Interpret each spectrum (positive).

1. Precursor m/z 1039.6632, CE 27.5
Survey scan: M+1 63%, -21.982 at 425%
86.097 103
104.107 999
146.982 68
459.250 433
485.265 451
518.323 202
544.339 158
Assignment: Low-mass fragments fit 104.107 C5H14NO+, 86.097 C5H12N+. Possible markers: 104.107 (choline). tR 3.3 min.

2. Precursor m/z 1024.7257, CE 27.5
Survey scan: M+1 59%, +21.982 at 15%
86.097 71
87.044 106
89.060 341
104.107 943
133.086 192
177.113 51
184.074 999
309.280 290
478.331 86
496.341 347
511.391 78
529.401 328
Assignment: Low-mass fragments fit 104.107 C5H14NO+, 89.060 C4H9O2+, 87.044 C4H7O2+, 86.097 C5H12N+. Possible markers: 104.107 (choline), 89.060 (polyethylene glycol unit). tR 3.3 min.

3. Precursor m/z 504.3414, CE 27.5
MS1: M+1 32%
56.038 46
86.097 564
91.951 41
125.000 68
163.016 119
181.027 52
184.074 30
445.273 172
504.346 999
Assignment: Tentative composition C26H51NO6P+. Estimated probability 0.84. tR 3.3 min.

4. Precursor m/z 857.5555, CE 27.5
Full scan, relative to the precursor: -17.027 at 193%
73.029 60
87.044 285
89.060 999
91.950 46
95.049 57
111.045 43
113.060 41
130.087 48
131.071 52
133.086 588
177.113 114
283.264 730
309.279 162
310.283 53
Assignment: Likely multiply charged ion. Another ion of the same compound would help confirm this. Estimated probability 0.90. tR 3.3 min.

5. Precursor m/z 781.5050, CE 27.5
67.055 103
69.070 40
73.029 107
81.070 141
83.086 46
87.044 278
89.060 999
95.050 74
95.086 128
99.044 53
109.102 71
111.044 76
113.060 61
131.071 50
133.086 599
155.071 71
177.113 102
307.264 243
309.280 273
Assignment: Low-mass fragments fit 95.086 C7H11+, 89.060 C4H9O2+, 87.044 C4H7O2+, 81.070 C6H9+, 73.029 C3H5O2+. Possible markers: 89.060 (polyethylene glycol unit). The spectrum may be mixed. tR 3.3 min.

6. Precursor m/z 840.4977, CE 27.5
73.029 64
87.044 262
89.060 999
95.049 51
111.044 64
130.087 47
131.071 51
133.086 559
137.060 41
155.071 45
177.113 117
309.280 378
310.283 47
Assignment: Low-mass fragments fit 89.060 C4H9O2+, 87.044 C4H7O2+, 73.029 C3H5O2+. Possible markers: 89.060 (polyethylene glycol unit). The spectrum may be mixed. tR 3.3 min.

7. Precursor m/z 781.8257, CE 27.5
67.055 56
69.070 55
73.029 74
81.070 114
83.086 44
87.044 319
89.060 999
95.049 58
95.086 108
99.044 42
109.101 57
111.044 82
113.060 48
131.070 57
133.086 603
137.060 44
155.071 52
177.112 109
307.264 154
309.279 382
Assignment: Low-mass fragments fit 95.086 C7H11+, 89.060 C4H9O2+, 87.044 C4H7O2+, 81.070 C6H9+, 73.029 C3H5O2+. Possible markers: 89.060 (polyethylene glycol unit). The spectrum may be mixed. tR 3.3 min.

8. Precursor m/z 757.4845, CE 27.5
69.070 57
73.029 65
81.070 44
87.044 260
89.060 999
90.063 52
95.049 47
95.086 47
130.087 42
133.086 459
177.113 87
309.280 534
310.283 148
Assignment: Low-mass fragments fit 89.060 C4H9O2+, 87.044 C4H7O2+, 73.029 C3H5O2+, 69.070 C5H9+. Possible markers: 89.060 (polyethylene glycol unit). tR 3.3 min.

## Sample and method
Organism: Mus musculus
Instrument: Thermo Q Exactive Orbitrap
Medium: control diet
Material: blood plasma
Treatment: vehicle
Sample metadata: diet: ctrl
Project: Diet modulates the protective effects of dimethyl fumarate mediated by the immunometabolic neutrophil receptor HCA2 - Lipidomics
